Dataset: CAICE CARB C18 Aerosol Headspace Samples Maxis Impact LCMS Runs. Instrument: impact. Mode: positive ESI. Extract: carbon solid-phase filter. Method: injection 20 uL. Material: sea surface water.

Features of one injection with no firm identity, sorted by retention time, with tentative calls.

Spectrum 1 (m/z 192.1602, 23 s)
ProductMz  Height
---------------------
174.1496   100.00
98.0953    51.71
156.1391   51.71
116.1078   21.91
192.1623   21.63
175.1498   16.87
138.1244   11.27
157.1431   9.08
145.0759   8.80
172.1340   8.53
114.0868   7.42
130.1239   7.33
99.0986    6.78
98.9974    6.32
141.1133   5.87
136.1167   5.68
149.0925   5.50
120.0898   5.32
Tentatively Triisopropanolamine, CC(O)CN(CC(C)O)CC(C)O (C9H21NO3, [M+H]+).
Ranked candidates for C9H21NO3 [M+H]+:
- Triisopropanolamine, CC(O)CN(CC(C)O)CC(C)O 0.58
- something else 0.42

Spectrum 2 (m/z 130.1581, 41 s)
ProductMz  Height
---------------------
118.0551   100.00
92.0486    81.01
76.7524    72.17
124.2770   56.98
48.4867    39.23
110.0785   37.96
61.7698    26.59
Ion formula probably C8H20N+. Some main peaks are unassigned, so the spectrum may be mixed.

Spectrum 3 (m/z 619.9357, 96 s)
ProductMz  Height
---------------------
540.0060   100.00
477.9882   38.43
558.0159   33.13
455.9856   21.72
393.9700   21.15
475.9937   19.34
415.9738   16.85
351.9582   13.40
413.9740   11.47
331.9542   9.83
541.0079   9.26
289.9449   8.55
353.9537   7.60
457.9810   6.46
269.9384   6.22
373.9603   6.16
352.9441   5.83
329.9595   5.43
Reads as inorganic or metal-containing ion.

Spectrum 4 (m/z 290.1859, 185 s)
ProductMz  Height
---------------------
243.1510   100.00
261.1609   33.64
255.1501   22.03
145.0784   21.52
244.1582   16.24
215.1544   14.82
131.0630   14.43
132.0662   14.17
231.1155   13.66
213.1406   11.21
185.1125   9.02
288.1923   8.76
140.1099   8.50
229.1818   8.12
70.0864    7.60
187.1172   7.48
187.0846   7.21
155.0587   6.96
Ranked ion formulas (unconfirmed): C16H24N3O2+ (65% of fragment height); C14H29NO3P+ (74% of fragment height). Top candidate: [M+H]+ of C16H23N3O2. Neutral losses: H2O + NH3 to 255.1501, C3H9N to 231.1155, C2H5NO2 to 215.1544.

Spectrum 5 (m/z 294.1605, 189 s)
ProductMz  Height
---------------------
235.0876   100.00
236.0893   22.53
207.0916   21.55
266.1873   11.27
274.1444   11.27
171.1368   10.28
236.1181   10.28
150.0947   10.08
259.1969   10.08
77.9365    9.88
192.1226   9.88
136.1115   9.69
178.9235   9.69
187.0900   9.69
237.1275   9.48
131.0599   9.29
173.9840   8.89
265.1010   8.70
Ranked ion formulas (unconfirmed): C18H20N3O+ (46% of fragment height). Neutral losses: C3H9N to 235.0876.

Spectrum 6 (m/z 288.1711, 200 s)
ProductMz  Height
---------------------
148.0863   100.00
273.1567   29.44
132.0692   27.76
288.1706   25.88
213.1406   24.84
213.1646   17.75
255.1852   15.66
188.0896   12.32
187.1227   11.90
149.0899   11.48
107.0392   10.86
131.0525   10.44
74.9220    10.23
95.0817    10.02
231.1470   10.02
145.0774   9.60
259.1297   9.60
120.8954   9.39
Ranked ion formulas (unconfirmed): C16H22N3O2+ (58% of fragment height). Top candidate: [M+H]+ of C16H21N3O2. Neutral losses: C2H5NO2 to 213.1406.

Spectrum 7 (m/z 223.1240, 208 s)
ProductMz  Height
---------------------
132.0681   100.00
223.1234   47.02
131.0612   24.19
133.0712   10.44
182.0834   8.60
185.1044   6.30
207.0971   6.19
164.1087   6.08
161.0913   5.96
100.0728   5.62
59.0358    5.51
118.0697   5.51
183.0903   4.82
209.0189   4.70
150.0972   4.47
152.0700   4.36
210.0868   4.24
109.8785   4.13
Ranked ion formulas (unconfirmed): C15H15N2+ (35% of fragment height).

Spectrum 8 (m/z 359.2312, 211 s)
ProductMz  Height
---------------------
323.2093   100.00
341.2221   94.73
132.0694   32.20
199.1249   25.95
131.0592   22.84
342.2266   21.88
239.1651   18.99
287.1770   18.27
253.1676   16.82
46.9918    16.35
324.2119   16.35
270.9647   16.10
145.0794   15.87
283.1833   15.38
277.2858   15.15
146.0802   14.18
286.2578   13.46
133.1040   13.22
Neutral losses: H2O to 341.2221, 2 H2O to 323.2093. Fragments with one fitting formula: 146.0802 C6H12NO3+.

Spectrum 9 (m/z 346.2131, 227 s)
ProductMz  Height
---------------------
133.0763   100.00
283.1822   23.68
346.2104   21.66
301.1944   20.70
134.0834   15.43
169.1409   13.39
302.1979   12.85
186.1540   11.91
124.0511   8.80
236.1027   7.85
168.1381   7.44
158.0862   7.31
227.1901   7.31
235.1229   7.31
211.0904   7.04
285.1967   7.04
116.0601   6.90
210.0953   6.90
Ranked ion formulas (unconfirmed): C17H33NO4P+ (74% of fragment height). Neutral losses: CH3NO to 301.1944.

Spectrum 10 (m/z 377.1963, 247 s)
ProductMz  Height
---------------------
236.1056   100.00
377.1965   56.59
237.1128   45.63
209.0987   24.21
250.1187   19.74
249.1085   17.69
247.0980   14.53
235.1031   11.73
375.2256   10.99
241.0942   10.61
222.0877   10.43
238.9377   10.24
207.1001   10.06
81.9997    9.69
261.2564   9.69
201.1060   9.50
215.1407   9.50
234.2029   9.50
Unknown.

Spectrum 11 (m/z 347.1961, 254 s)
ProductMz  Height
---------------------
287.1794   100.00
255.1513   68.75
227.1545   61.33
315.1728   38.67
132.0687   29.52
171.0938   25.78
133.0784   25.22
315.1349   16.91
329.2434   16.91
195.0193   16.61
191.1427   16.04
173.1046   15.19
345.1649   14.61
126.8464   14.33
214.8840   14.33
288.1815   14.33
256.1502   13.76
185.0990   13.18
Neutral losses: CH4O to 315.1728, C2H4O2 to 287.1794.

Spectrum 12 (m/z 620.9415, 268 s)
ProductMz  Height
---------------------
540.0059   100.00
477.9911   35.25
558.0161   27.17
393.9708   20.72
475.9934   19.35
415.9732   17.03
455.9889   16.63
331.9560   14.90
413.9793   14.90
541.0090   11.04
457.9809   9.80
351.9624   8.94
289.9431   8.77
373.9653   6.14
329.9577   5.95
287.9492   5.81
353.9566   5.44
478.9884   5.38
Reads as inorganic or metal-containing ion.

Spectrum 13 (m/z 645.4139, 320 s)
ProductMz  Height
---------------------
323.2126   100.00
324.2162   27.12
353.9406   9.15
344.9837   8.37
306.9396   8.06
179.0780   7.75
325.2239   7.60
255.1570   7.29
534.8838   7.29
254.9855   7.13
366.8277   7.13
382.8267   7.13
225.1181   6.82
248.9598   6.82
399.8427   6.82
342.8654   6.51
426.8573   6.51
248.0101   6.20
Likely formula C21H26N2O ([2M+H]+, ion C42H53N4O2+). This ion alone may not settle the call.

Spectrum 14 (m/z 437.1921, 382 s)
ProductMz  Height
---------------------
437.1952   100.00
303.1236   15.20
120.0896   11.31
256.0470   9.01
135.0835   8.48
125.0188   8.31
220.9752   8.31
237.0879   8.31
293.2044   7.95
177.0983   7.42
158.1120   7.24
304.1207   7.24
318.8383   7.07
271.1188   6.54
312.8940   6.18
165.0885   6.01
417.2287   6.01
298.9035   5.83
Ion formula probably C24H30NaO6+. This ion alone may not settle the call.

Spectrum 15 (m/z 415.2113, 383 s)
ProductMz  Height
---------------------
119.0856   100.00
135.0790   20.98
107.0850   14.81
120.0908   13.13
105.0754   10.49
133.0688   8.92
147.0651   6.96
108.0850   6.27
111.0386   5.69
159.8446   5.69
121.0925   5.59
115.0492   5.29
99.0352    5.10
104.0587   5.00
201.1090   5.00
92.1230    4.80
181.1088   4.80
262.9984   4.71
Likely formula C24H30O6 ([M+H]+, ion C24H31O6+).

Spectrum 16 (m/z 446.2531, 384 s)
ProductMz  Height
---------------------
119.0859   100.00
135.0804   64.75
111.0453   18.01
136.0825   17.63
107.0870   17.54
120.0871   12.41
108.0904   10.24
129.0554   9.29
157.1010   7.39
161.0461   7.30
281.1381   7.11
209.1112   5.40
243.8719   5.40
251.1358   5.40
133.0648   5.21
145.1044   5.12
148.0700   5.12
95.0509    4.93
Likely formula C25H32O6 ([M+NH4]+, ion C25H36NO6+). A better scan would help confirm this.
Ranked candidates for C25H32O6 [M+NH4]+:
- Cc1ccc(C2OC(C(O)CO)C3OC(c4ccc(C)c(C)c4)OC(C)C3O2)cc1C 0.12
- Cc1ccc(C2OC3COC(c4ccc(C(C)C)cc4)OC3C(C(O)CO)O2)cc1C 0.08
- Cc1ccc(C2OCC3OC(c4ccc(C(C)C)cc4)OC(C(O)CO)C3O2)cc1C 0.05
- something else 0.75

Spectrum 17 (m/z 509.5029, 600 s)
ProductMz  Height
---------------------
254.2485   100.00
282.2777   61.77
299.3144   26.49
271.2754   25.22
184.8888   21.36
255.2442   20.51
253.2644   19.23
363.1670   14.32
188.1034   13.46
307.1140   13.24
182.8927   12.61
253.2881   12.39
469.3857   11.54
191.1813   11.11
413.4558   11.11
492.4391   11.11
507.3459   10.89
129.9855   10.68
Ranked ion formulas (unconfirmed): C32H65N2O2+ (45% of fragment height).
